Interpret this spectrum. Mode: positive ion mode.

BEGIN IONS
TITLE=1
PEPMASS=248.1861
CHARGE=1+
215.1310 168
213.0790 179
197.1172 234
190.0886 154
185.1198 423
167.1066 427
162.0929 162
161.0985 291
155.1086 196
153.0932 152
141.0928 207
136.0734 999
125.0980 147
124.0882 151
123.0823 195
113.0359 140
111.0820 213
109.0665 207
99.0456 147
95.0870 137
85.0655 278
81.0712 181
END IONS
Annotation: Tentative composition C12H26NO4+. Some main peaks are unassigned, so the spectrum may be mixed. Observed at 1.2 min.

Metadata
Listed for the study as a whole: Homo sapiens, environmental samples
Instrument: Orbitrap (Q-Exactive)
Preparation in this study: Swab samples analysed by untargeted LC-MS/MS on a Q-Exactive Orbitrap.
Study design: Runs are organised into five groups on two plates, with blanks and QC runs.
This injection: material: swab
